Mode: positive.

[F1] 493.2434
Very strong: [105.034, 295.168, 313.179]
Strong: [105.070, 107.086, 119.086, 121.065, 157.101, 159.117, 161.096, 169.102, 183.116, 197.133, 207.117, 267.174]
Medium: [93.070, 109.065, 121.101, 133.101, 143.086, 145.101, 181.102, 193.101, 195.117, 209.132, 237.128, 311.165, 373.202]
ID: Fragment formulas: 197.133 C15H17+, 161.096 C11H13O+, 121.065 C8H9O+, 107.086 C8H11+, 105.070 C8H9+, 105.034 C7H5O+. Tentative composition C26H37O9+. CE 27.5.

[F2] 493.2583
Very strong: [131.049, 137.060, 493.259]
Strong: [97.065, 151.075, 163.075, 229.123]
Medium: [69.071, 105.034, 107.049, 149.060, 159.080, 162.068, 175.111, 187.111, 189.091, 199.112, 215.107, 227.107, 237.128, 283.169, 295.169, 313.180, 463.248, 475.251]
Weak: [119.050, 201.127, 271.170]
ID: Ranked ion formulas (unconfirmed): C30H37O6+ (score 0.87, explains 86%); C22H41N2O8S+ (score 0.12, explains 86%). If C30H37O6+: main product ions: 137.060 C8H9O2+, 131.049 C9H7O+, 97.065 C6H9O+. Precursor loses CH2O to 463.248. CE 27.5.

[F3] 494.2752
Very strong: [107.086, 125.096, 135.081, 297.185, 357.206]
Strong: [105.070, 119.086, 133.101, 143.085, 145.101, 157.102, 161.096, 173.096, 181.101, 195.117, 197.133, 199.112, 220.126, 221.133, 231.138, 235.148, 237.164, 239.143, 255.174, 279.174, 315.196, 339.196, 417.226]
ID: Ion C26H40NO8+, likely [M+NH4]+ of C26H36O8; structure open. CE 27.5.
Chance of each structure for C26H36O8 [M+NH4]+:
C=C1C(O)CCC2(C)C(OC(C)=O)C(OC(C)=O)C3=C(C)C(=O)CC(C(OC(C)=O)C12)C3(C)C, p=14%
C=C1C(O)CC(OC(C)=O)C2(C)C1CC1CC(=O)C(C)=C(C(OC(C)=O)C2OC(C)=O)C1(C)C, p=3%
none of these, p=83%

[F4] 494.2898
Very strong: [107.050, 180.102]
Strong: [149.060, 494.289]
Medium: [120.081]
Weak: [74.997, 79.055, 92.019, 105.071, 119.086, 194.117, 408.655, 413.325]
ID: Peaks explained: 180.102 C10H14NO2+, 149.060 C9H9O2+, 120.081 C8H10N+, 107.050 C7H7O+. Tentative composition C30H40NO5+. CE 27.5.

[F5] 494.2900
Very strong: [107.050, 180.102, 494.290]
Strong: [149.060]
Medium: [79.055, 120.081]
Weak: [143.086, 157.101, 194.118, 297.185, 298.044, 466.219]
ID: Peaks explained: 180.102 C10H14NO2+, 149.060 C9H9O2+, 120.081 C8H10N+, 107.050 C7H7O+. Tentative composition C30H40NO5+. CE 27.5.

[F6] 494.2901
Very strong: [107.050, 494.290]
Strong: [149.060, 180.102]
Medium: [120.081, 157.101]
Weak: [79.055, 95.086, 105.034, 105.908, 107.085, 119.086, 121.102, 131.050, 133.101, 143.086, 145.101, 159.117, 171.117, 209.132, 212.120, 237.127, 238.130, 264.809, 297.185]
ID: Fragment formulas: 180.102 C10H14NO2+, 107.050 C7H7O+. Tentative composition C30H40NO5+. CE 27.5.

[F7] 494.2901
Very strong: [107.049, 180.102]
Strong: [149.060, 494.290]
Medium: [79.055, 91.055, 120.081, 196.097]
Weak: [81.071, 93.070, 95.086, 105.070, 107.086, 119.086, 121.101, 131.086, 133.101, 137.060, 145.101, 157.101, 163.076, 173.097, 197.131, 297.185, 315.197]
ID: Assigned ions: 180.102 C10H14NO2+, 107.049 C7H7O+. Tentative composition C30H40NO5+. CE 27.5.

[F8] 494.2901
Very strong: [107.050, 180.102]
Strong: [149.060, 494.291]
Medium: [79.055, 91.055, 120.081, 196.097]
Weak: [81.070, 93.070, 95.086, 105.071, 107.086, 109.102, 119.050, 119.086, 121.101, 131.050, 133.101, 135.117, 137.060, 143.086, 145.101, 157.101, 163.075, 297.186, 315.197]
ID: Fragment formulas: 196.097 C10H14NO3+, 180.102 C10H14NO2+, 149.060 C9H9O2+, 120.081 C8H10N+, 107.050 C7H7O+, 91.055 C7H7+. Tentative composition C30H40NO5+. CE 27.5.

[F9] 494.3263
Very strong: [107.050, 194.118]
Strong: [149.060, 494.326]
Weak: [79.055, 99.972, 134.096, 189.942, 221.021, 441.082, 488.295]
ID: Peaks explained: 194.118 C11H16NO2+, 149.060 C9H9O2+, 107.050 C7H7O+. Tentative composition C31H44NO4+. CE 27.5.

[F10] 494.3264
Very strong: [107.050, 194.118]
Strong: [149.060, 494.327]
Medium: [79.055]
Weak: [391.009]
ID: Tentative composition C31H44NO4+. CE 27.5.

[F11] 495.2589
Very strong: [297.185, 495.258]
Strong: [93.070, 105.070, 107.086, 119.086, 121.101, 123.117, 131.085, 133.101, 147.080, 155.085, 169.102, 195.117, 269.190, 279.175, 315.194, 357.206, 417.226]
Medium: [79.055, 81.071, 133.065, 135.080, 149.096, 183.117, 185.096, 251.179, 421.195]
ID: Assigned ions: 297.185 C20H25O2+, 121.101 C9H13+, 119.086 C9H11+. Ion C26H39O9+, likely [M+H]+ of C26H38O9; structure open. CE 27.5.

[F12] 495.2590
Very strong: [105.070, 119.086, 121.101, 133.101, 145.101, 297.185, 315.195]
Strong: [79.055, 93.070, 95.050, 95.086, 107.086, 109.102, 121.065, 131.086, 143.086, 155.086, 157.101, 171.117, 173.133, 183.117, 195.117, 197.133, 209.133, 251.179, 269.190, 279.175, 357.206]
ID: Peaks explained: 297.185 C20H25O2+, 133.101 C10H13+, 119.086 C9H11+, 105.070 C8H9+. Ion C26H39O9+, likely [M+H]+ of C26H38O9; structure open. CE 27.5.

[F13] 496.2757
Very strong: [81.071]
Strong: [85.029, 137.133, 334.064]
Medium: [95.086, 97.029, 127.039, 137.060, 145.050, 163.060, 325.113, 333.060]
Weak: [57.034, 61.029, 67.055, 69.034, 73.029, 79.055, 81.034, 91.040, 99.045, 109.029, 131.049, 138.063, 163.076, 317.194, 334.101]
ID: Main product ions: 145.050 C6H9O4+, 137.133 C10H17+, 85.029 C4H5O2+, 81.071 C6H9+. Tentatively Jasminoside N, CC(C)=CCCC(C)=CCOC1OC(COC2OC(CO)C(O)C(O)C2O)C(O)C(O)C1O or a related isomer (C22H38O11, [M+NH4]+). CE 27.5.
Chance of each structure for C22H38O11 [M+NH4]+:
Jasminoside N, CC(C)=CCCC(C)=CCOC1OC(COC2OC(CO)C(O)C(O)C2O)C(O)C(O)C1O, p=12%
C=CC(C)(CCC=C(C)C)OC1OC(CO)C(OC2OC(CO)C(O)C(O)C2O)C(O)C1O, p=9%
CC(C)=CCCC(C)=CCOC1OC(CO)C(OC2OC(CO)C(O)C(O)C2O)C(O)C1O, p=6%
C=CC(C)(CCC=C(C)C)OC1OC(COC2OC(CO)C(O)C(O)C2O)C(O)C(O)C1O (in silico), p=3%
none of these, p=70%

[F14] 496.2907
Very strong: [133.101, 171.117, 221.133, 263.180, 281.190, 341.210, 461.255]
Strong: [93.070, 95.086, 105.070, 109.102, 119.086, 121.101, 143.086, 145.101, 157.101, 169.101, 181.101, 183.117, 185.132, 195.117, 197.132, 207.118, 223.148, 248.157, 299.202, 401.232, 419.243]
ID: Fragments: 461.255 C26H37O7+, 263.180 C20H23+, 171.117 C13H15+, 133.101 C10H13+. Ion C26H42NO8+, likely [M+NH4]+ of C26H38O8; structure open. CE 27.5.

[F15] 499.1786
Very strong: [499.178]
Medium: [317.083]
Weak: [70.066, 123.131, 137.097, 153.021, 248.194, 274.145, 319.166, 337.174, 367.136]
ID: Ion formula C21H32NaO12+; adduct and structure open. CE 27.5.

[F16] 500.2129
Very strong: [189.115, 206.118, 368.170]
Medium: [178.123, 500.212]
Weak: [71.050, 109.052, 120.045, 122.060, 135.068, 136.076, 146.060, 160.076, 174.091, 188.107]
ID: Peaks explained: 368.170 C18H26NO7+, 206.118 C12H16NO2+, 188.107 C12H14NO+, 178.123 C11H16NO+, 146.060 C9H8NO+, 136.076 C8H10NO+. Tentative composition C23H34NO11+. CE 27.5.

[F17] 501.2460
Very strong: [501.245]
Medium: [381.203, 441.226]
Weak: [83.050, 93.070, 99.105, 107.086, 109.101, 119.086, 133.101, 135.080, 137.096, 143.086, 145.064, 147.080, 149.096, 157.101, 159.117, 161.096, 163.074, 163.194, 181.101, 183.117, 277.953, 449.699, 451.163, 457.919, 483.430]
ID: Peaks explained: 441.226 C24H34NaO6+, 161.096 C11H13O+, 157.101 C12H13+, 119.086 C9H11+. Tentative composition C26H38NaO8+. Class: Prenol lipids. CE 27.5.

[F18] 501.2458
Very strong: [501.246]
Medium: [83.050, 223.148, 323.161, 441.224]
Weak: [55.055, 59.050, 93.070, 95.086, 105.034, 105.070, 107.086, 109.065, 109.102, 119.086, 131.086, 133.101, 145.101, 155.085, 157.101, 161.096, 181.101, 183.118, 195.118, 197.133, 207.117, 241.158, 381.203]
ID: Peaks explained: 223.148 C17H19+, 105.034 C7H5O+, 83.050 C5H7O+. Tentative composition C26H38NaO8+. CE 27.5.

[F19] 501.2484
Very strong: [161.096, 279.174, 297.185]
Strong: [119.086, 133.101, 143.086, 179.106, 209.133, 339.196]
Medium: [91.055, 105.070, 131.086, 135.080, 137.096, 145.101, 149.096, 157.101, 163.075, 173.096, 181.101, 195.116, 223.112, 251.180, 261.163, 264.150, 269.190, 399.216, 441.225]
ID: Main product ions: 297.185 C20H25O2+, 279.174 C20H23O+, 161.096 C11H13O+, 119.086 C9H11+. Tentative composition C28H37O8+. CE 27.5.

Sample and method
Organism listed for the study: Taxus wallichiana var. chinensis
Instrument: Q Exactive
Data set: Reference metabolome of Taxus wallichiana var. chinensis, several tissues, redundant spectra removed
